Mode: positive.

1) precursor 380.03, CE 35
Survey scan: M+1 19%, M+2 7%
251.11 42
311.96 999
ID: Likely inorganic or metal-containing ion. This scan alone may not settle the call. Retention 828 s.

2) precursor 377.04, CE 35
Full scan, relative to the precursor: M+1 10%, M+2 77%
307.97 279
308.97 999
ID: Likely inorganic or metal-containing ion. Retention 804 s.

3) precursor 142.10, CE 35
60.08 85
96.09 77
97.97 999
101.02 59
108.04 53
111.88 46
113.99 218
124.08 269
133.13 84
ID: Ion formula probably C6H12N3O+. This scan alone may not settle the call. Retention 831 s.

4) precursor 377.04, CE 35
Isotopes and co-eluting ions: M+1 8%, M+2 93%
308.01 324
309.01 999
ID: Likely inorganic or metal-containing ion. This scan alone may not settle the call. Retention 806 s.

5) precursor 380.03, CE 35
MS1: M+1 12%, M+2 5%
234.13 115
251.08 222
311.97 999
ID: Likely inorganic or metal-containing ion. This scan alone may not settle the call. Retention 825 s.

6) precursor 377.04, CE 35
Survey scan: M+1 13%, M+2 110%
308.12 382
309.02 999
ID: Likely inorganic or metal-containing ion. This scan alone may not settle the call. Retention 807 s.

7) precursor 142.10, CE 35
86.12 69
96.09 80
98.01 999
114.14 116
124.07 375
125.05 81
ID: Composition C6H12N3O+; not identified further. This scan alone may not settle the call. Retention 824 s.

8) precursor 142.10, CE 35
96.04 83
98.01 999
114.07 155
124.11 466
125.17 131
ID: Ion formula probably C6H12N3O+. This scan alone may not settle the call. Retention 829 s.

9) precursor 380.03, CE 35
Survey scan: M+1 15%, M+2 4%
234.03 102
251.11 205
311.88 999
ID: Likely inorganic or metal-containing ion. This scan alone may not settle the call. Retention 822 s.

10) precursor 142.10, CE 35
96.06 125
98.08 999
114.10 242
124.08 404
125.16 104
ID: Ion formula probably C6H12N3O+. Retention 834 s.
Ranked candidates for C6H11N3O [M+H]+: 0.26 Histidinol, NC(CO)Cc1c[nH]cn1 | 0.03 (4-amino-1-ethylimidazol-2-yl)methanol, CCn1cc(N)nc1CO | 0.71 something else

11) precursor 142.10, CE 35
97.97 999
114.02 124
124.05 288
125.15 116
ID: Ion formula probably C6H12N3O+. This scan alone may not settle the call. Retention 837 s.

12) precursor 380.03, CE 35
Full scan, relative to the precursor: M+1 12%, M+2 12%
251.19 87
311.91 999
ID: Likely inorganic or metal-containing ion. This scan alone may not settle the call. Retention 817 s.

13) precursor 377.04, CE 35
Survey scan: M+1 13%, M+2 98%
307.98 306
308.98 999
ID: Likely inorganic or metal-containing ion. This scan alone may not settle the call. Retention 802 s.

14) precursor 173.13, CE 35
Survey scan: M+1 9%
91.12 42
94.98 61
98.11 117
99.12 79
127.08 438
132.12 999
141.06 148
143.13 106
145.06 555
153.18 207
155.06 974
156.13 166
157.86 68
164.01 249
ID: Ion formula probably C8H17N2O2+. Another ion of the same compound would help confirm this. Retention 742 s.

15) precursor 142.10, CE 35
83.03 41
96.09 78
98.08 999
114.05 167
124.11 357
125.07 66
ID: Composition C6H12N3O+; not identified further. This scan alone may not settle the call. Retention 827 s.

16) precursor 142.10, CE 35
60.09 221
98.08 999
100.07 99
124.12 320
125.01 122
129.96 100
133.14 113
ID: Ion formula probably C6H12N3O+. This scan alone may not settle the call. Retention 836 s.

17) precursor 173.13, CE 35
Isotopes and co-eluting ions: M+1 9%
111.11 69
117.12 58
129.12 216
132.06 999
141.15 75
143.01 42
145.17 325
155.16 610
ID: Ion formula probably C8H17N2O2+. Another ion of the same compound would help confirm this. Retention 740 s.

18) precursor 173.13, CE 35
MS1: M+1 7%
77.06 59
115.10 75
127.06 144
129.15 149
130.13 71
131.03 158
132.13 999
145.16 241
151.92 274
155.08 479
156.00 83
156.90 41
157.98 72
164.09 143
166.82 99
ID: Ion formula probably C8H17N2O2+. Another ion of the same compound would help confirm this. Retention 744 s.

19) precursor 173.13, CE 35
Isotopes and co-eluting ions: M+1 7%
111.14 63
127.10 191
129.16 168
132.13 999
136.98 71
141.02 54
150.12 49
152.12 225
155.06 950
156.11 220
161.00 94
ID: Ion formula probably C8H17N2O2+. Another ion of the same compound would help confirm this. Retention 747 s.

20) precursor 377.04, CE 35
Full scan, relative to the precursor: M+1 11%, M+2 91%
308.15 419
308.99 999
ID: Likely inorganic or metal-containing ion. This scan alone may not settle the call. Retention 772 s.

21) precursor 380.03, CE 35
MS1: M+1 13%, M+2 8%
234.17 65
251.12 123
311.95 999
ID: Likely inorganic or metal-containing ion. This scan alone may not settle the call. Retention 827 s.

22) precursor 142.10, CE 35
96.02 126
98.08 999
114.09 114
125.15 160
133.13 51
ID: Ion formula probably C6H12N3O+. This scan alone may not settle the call. Retention 839 s.

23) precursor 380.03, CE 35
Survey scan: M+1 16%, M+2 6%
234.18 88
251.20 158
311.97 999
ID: Likely inorganic or metal-containing ion. This scan alone may not settle the call. Retention 821 s.

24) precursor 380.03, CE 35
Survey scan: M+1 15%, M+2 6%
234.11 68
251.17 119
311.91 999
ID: Likely inorganic or metal-containing ion. This scan alone may not settle the call. Retention 819 s.

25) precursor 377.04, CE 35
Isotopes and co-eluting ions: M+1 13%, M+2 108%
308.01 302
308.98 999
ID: Likely inorganic or metal-containing ion. This scan alone may not settle the call. Retention 810 s.

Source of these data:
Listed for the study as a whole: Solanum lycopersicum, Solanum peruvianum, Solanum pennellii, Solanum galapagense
Mass spectrometer: LTQ-FT (Thermo Fisher Scientific)
Run details: tissue: fruit; cultivar: Micro-Tom; organism: Solanum lycopersicum
Dataset: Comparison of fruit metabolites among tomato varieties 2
